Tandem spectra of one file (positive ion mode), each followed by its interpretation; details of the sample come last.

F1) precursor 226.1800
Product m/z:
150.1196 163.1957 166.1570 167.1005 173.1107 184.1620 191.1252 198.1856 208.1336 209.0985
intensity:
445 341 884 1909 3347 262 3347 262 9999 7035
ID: The ion is C13H24NO2+. This scan alone may not settle the call. Some main peaks are unassigned, so the spectrum may be mixed. Elutes at 26.9 min.

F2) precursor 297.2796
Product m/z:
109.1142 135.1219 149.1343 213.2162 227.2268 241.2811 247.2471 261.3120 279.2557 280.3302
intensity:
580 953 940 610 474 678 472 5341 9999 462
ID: Best ion formula, uncertain: C19H37O2+. Some main peaks are unassigned, so the spectrum may be mixed. Elutes at 27.1 min.

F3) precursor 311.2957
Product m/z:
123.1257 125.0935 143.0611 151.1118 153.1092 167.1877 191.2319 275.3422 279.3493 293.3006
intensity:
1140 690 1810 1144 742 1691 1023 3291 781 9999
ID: The ion is C20H39O2+. This scan alone may not settle the call. Some main peaks are unassigned, so the spectrum may be mixed. Elutes at 27.3 min.

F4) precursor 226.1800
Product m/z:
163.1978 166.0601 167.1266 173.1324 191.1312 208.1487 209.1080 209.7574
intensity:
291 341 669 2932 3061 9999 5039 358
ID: The ion is C13H24NO2+. This scan alone may not settle the call. Some main peaks are unassigned, so the spectrum may be mixed. Elutes at 28.1 min.

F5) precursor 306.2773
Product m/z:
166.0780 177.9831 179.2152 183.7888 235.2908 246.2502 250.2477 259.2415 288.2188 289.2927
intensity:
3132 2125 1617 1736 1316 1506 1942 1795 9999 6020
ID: Best ion formula, uncertain: C18H37NNaO+. This ion alone may not settle the call. Elutes at 29.3 min.

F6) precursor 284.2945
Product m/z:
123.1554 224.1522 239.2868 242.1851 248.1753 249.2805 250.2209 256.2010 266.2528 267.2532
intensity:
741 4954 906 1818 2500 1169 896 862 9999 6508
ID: Best ion formula, uncertain: C18H38NO+. Elutes at 31.9 min.

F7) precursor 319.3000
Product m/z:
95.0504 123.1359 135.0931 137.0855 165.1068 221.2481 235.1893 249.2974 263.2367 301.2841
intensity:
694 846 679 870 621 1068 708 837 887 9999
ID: Best ion formula, uncertain: C22H39O+. Some main peaks are unassigned, so the spectrum may be mixed. Elutes at 32.0 min.

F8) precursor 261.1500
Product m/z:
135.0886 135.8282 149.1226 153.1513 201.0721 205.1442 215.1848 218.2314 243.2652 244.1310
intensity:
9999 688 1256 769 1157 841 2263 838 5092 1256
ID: The ion is C16H21O3+. This scan alone may not settle the call. Some main peaks are unassigned, so the spectrum may be mixed. Elutes at 32.2 min.

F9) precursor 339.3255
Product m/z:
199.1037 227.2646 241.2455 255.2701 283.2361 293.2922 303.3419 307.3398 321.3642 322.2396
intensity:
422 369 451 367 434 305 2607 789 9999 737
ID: The ion is C22H43O2+. This scan alone may not settle the call. Some main peaks are unassigned, so the spectrum may be mixed. Elutes at 32.3 min.

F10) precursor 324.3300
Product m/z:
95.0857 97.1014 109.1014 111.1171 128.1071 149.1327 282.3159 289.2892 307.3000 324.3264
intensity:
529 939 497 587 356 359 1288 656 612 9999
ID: Best ion formula, uncertain: C21H42NO+. Elutes at 33.7 min.
Assigned peaks: m/z 324.3264 C21H42NO+ precursor; m/z 307.3000 C21H39O+ (loss of NH3); m/z 289.2892 C21H37+ (loss of H2O + NH3); m/z 282.3159 C19H40N+ (loss of C2H2O); m/z 149.1327 C11H17+ (loss of C10H25NO); m/z 128.1071 C7H14NO+ (loss of C14H28); m/z 111.1171 C8H15+; m/z 109.1014 C8H13+; m/z 97.1014 C7H13+; m/z 95.0857 C7H11+

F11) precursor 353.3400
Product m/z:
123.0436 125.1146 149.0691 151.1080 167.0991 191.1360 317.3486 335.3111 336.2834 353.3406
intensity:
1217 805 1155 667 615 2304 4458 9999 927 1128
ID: The ion is C23H45O2+. This scan alone may not settle the call. Some main peaks are unassigned, so the spectrum may be mixed. Elutes at 33.9 min.

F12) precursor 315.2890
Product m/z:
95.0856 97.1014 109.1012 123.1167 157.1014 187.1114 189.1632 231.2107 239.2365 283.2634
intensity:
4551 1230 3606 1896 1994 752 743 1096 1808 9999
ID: Tentatively 2-methoxyethyl hexadecanoate, CCCCCCCCCCCCCCCC(=O)OCCOC or a related isomer (C19H38O3, [M+H]+). Elutes at 34.0 min.
Candidates for C19H38O3 [M+H]+, with the chance of each: 22% 2-methoxyethyl hexadecanoate, CCCCCCCCCCCCCCCC(=O)OCCOC; 78% other
Assigned peaks: m/z 283.2634 C18H35O2+ (loss of CH4O); m/z 239.2365 C16H31O+ (loss of C3H8O2); m/z 231.2107 C17H27+ (loss of C2H12O3); m/z 123.1167 C9H15+ (loss of C10H24O3); m/z 109.1012 C8H13+; m/z 97.1014 C7H13+; m/z 95.0856 C7H11+

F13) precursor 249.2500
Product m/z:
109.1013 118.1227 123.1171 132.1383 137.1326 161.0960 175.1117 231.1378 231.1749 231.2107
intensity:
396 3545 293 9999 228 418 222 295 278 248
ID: Not annotated. Elutes at 34.1 min.

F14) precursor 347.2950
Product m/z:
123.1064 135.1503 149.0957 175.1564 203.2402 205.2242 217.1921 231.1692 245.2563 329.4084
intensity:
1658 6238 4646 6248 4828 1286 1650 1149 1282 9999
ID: The ion is C23H39O2+. This scan alone may not settle the call. Some main peaks are unassigned, so the spectrum may be mixed. Elutes at 34.5 min.

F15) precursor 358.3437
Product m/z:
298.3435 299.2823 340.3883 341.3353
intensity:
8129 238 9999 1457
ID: Best ion formula, uncertain: C20H44N3O2+. This scan alone may not settle the call. Elutes at 35.0 min.

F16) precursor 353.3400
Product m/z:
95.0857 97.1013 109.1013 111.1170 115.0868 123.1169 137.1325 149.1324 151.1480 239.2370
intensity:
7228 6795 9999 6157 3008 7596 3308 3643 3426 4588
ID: Ion C23H45O2+, likely [M+H]+ of C23H44O2; structure open. Elutes at 35.7 min.
Assigned peaks: m/z 239.2370 C16H31O+ (loss of C7H14O); m/z 151.1480 C11H19+; m/z 149.1324 C11H17+; m/z 137.1325 C10H17+; m/z 123.1169 C9H15+; m/z 111.1170 C8H15+; m/z 109.1013 C8H13+; m/z 97.1013 C7H13+; m/z 95.0857 C7H11+

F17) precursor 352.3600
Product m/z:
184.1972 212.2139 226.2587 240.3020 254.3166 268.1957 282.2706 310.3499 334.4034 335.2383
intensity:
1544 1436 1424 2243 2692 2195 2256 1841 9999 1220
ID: Best ion formula, uncertain: C23H46NO+. This scan alone may not settle the call. Elutes at 36.0 min.

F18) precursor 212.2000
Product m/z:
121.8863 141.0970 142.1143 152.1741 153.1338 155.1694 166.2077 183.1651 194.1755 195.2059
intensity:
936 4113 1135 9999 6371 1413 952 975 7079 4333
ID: No confident match or formula. Elutes at 36.4 min.

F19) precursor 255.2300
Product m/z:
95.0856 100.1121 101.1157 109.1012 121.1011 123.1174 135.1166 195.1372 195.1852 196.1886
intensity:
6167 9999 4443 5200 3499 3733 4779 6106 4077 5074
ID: Low-mass fragments fit 109.1012 C8H13+, 95.0856 C7H11+. Elutes at 39.2 min.

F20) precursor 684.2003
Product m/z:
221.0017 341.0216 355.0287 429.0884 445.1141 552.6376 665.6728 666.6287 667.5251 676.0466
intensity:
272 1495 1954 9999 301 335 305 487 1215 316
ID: Reads as siloxane background ion. This scan alone may not settle the call. Elutes at 39.4 min.

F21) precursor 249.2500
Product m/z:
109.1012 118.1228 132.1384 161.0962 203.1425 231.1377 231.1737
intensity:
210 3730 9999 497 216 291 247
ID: Unknown. Elutes at 39.8 min.

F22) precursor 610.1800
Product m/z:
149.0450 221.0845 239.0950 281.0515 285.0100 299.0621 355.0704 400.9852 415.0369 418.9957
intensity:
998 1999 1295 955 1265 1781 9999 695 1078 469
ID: Reads as siloxane background ion. This scan alone may not settle the call. Elutes at 40.4 min.

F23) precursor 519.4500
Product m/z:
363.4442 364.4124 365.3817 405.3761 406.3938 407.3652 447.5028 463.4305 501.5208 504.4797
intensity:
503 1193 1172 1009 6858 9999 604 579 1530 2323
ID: Candidate ion formulas, none certain: C32H59N2O3+, score 0.10. Elutes at 41.0 min.

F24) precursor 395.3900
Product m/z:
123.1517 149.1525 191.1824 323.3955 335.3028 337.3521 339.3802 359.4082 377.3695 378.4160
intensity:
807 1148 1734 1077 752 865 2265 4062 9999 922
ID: The ion is C26H51O2+. This scan alone may not settle the call. Some main peaks are unassigned, so the spectrum may be mixed. Elutes at 42.6 min.

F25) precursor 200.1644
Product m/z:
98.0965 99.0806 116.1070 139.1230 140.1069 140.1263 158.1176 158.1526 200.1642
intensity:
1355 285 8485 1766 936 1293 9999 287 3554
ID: Ion C11H22NO2+, likely [M+H]+ of C11H21NO2; structure open. Elutes at 42.8 min.
Assigned peaks: m/z 200.1642 C11H22NO2+ precursor; m/z 158.1176 C8H16NO2+ (loss of C3H6); m/z 140.1069 C8H14NO+ (loss of C3H8O); m/z 116.1070 C6H14NO+ (loss of C5H8O); m/z 98.0965 C6H12N+ (loss of C5H10O2)

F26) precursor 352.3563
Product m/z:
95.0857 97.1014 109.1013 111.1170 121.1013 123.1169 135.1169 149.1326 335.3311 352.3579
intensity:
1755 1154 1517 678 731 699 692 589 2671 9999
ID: Tentatively the lipid FA 23:1 amide (C23H45NO, [M+H]+). Elutes at 42.9 min.
Assigned peaks: m/z 352.3579 C23H46NO+ precursor; m/z 335.3311 C23H43O+ (loss of NH3); m/z 149.1326 C11H17+; m/z 135.1169 C10H15+; m/z 123.1169 C9H15+; m/z 121.1013 C9H13+; m/z 111.1170 C8H15+; m/z 109.1013 C8H13+; m/z 97.1014 C7H13+; m/z 95.0857 C7H11+

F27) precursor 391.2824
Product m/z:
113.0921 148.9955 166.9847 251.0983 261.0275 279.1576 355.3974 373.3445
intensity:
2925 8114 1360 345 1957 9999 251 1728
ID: Best ion formula, uncertain: C24H39O4+. This scan alone may not settle the call. Some main peaks are unassigned, so the spectrum may be mixed. Elutes at 43.0 min.

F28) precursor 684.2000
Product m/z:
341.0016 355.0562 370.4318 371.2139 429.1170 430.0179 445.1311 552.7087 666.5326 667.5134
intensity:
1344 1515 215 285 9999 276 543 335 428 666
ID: Reads as siloxane background ion. This scan alone may not settle the call. Elutes at 43.0 min.

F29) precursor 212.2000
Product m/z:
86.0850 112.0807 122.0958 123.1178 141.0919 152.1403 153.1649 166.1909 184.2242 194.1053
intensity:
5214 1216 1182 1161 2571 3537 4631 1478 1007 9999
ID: Best ion formula, uncertain: C13H26NO+. This scan alone may not settle the call. Some main peaks are unassigned, so the spectrum may be mixed. Elutes at 43.1 min.

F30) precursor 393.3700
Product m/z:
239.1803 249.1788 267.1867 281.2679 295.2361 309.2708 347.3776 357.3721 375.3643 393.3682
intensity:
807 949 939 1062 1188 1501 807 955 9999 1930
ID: Best ion formula, uncertain: C26H49O2+. This scan alone may not settle the call. Elutes at 43.7 min.
Assigned peaks: m/z 375.3643 C26H47O+ (loss of H2O)

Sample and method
Organism or sample type: Homo sapiens
Acquired on: LTQ Orbitrap Velos
Sample metadata: material: primary lung fibroblasts; method: lipidomics LC-MS/MS, HSST3 column, positive mode; time: 24 h; treatment: icMERS-CoV infection
Study: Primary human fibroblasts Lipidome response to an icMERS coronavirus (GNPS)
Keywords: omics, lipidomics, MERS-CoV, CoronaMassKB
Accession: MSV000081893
